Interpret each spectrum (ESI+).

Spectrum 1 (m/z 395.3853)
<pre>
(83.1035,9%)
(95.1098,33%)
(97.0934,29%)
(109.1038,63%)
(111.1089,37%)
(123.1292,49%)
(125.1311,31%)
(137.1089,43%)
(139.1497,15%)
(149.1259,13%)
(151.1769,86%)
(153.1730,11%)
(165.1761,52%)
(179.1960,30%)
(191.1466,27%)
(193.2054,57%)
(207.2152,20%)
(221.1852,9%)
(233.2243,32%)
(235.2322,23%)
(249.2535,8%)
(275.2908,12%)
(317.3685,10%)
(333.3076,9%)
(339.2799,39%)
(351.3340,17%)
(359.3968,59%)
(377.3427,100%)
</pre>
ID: Composition C26H51O2+; not identified further. This scan alone may not settle the call. Some main peaks are unassigned, so the spectrum may be mixed. RT = 31.1 min

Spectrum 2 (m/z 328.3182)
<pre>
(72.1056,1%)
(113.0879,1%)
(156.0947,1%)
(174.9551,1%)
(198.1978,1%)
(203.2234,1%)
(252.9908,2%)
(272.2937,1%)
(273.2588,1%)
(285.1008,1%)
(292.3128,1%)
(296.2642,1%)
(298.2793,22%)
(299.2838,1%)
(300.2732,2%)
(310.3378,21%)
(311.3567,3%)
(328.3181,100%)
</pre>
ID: Best ion formula, uncertain: C20H42NO2+. RT = 30.9 min

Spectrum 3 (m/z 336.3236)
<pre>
(95.0847,33%) C7H11+
(97.1004,34%) C7H13+
(98.0958,6%) C6H12N+
(100.0747,6%) C5H10NO+
(107.0847,10%) C8H11+
(109.1003,28%) C8H13+
(111.1160,18%) C8H15+
(114.0905,11%) C6H12NO+
(119.0847,9%) C9H11+
(121.1003,15%) C9H13+
(123.1161,21%) C9H15+
(125.0958,6%) C8H13O+
(128.1062,8%) C7H14NO+
(133.1004,12%) C10H13+
(135.1161,19%) C10H15+
(137.1318,11%) C10H17+
(139.1109,6%) C9H15O+
(142.1220,6%) C8H16NO+
(147.1158,14%) C11H15+
(149.1316,14%) C11H17+
(161.1317,11%) C12H17+
(163.1472,7%) C12H19+
(164.1426,6%) C11H18N+
(175.1470,9%) C13H19+
(301.2871,31%) C22H37+ (H2O + NH3 lost)
(318.3139,10%) C22H40N+ (H2O lost)
(319.2974,42%) C22H39O+ (NH3 lost)
(336.3258,100%) precursor
</pre>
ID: Tentatively the lipid FA 22:2 amide (C22H41NO, [M+H]+). Confidence 0.78. RT = 31.1 min

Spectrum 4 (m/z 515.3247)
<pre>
(227.1993,2%)
(347.1387,17%) C19H24O4P+
(403.2010,100%) C23H32O4P+
(459.2635,43%) C27H40O4P+ (C4H8 lost)
(515.3251,6%) precursor
</pre>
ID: Likely formula C31H47O4P ([M+H]+, ion C31H48O4P+). Confidence 0.85. RT = 31.3 min

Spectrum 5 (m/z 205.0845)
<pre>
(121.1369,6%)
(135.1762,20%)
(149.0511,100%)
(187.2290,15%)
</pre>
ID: Best ion formula, uncertain: C12H13O3+. This scan alone may not settle the call. Some main peaks are unassigned, so the spectrum may be mixed. RT = 31.3 min

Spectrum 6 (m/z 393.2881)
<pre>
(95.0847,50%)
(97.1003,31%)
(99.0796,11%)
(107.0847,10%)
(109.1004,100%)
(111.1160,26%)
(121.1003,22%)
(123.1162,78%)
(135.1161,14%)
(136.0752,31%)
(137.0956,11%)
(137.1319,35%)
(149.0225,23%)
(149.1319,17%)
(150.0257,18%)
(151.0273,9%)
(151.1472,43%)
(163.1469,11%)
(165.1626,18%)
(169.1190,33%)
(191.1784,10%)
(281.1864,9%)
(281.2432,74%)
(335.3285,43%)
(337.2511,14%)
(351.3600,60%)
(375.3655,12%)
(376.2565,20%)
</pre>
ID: Fragments with one fitting formula: 165.1626 C12H21+, 163.1469 C12H19+, 151.1472 C11H19+, 149.1319 C11H17+, 137.1319 C10H17+, 137.0956 C9H13O+, 136.0752 C8H10NO+, 135.1161 C10H15+, 123.1162 C9H15+, 121.1003 C9H13+, 111.1160 C8H15+, 109.1004 C8H13+, 107.0847 C8H11+, 99.0796 C6H11O+, 97.1003 C7H13+, 95.0847 C7H11+. No formula scored well. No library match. RT = 30.9 min

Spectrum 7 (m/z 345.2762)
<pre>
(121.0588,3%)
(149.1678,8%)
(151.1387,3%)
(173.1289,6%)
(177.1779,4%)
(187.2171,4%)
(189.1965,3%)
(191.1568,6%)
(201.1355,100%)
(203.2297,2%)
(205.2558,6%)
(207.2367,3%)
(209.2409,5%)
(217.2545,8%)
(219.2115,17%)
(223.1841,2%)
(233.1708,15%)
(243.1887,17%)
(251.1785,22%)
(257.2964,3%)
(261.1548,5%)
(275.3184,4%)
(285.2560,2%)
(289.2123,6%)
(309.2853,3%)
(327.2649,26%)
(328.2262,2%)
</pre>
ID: Best ion formula, uncertain: C23H37O2+. RT = 31.2 min

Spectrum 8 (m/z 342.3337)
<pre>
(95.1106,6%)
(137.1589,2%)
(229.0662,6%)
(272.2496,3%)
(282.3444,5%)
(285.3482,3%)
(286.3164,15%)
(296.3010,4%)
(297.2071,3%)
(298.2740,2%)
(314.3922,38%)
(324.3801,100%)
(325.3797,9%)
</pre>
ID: Best ion formula, uncertain: C21H44NO2+. This scan alone may not settle the call. Some main peaks are unassigned, so the spectrum may be mixed. RT = 31.3 min

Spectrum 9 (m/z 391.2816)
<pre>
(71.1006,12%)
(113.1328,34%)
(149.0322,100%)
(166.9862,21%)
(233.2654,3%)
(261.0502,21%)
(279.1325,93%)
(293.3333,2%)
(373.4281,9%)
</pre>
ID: Composition C24H39O4+; not identified further. This scan alone may not settle the call. Some main peaks are unassigned, so the spectrum may be mixed. RT = 31.3 min

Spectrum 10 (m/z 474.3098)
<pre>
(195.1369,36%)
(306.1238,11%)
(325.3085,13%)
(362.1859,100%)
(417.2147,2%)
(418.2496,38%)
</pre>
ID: Ranked ion formulas (unconfirmed): C28H45NO3P+, score 0.25. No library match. RT = 30.9 min

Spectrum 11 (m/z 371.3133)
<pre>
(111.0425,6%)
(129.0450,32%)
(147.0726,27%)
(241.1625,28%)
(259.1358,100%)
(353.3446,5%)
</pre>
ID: Composition C22H43O4+; not identified further. This scan alone may not settle the call. Some main peaks are unassigned, so the spectrum may be mixed. RT = 31.6 min

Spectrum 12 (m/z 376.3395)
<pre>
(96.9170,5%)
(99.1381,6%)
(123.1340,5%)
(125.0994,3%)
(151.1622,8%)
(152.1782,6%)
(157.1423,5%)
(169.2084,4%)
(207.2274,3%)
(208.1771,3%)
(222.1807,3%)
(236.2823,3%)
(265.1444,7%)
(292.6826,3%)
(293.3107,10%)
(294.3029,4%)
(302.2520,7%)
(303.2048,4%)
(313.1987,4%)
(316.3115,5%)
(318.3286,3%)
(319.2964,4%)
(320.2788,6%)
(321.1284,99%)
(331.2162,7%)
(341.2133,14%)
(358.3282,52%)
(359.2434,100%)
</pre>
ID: Best ion formula, uncertain: C21H46NO4+. RT = 31.7 min

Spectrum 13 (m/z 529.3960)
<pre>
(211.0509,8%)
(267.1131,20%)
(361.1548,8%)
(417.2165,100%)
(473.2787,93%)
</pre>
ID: Best ion formula, uncertain: C32H53N2O4+. This ion alone may not settle the call. Some main peaks are unassigned, so the spectrum may be mixed. RT = 30.7 min

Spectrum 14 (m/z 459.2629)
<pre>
(109.1004,2%)
(123.1164,2%)
(149.0221,3%)
(197.0354,10%) C9H10O3P+
(291.0764,47%) C15H16O4P+
(347.1387,100%) C19H24O4P+
(403.2008,75%) C23H32O4P+ (C4H8 lost)
</pre>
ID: Best ion formula, uncertain: C27H40O4P+. Confidence 0.54. RT = 31.6 min

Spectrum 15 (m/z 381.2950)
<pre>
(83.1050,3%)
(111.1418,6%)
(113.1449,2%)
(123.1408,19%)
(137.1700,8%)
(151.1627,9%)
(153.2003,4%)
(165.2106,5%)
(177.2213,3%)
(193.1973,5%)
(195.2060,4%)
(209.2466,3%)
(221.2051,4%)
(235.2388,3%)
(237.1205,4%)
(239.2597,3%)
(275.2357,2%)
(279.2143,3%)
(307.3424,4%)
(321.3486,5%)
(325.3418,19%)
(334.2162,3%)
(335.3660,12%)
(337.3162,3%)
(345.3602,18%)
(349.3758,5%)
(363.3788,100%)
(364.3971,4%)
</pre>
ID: Best ion formula, uncertain: C21H42NaO4+. This scan alone may not settle the call. RT = 31.4 min

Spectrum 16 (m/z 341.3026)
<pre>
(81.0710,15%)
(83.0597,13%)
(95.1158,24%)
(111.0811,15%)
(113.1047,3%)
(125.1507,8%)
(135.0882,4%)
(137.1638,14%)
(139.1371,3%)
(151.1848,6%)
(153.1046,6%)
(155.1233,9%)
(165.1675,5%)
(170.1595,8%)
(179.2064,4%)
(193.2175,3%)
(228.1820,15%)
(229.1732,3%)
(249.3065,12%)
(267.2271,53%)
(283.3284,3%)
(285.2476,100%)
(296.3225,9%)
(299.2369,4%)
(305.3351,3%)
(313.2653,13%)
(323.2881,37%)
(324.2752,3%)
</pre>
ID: Composition C21H41O3+; not identified further. This scan alone may not settle the call. RT = 31.4 min

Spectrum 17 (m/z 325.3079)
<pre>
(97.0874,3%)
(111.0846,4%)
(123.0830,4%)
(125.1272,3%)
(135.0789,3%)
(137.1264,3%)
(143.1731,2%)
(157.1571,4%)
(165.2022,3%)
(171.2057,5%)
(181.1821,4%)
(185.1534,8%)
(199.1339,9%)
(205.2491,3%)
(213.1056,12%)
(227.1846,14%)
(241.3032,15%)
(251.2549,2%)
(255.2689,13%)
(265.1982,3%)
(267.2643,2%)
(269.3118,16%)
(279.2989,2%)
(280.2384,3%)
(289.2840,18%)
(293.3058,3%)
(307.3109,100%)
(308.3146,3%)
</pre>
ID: Composition C21H41O2+; not identified further. This scan alone may not settle the call. Some main peaks are unassigned, so the spectrum may be mixed. RT = 30.7 min

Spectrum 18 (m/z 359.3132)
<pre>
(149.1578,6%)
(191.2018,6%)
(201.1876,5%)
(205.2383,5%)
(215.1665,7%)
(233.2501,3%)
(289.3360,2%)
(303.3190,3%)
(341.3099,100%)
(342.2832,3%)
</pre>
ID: Best ion formula, uncertain: C21H43O4+. RT = 31.6 min

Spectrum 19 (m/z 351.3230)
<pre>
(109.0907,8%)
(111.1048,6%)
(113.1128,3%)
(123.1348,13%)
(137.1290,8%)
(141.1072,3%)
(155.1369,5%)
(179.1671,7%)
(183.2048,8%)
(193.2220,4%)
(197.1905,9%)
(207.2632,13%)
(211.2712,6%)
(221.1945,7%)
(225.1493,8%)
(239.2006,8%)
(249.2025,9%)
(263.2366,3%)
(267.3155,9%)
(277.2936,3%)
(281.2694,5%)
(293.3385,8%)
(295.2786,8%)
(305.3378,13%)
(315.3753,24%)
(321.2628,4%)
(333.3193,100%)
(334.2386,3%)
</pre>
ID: Composition C23H43O2+; not identified further. This scan alone may not settle the call. Some main peaks are unassigned, so the spectrum may be mixed. RT = 31.2 min

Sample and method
Sample origin: Homo sapiens
Mass spectrometer: LTQ Orbitrap Velos
Preparation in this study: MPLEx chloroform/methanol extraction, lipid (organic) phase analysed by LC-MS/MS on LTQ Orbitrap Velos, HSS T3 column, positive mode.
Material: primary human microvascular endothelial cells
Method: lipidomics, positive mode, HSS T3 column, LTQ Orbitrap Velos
Extract: MPLEx chloroform phase (lipids)
Treatment: mock infection
Time: 24 h
Study: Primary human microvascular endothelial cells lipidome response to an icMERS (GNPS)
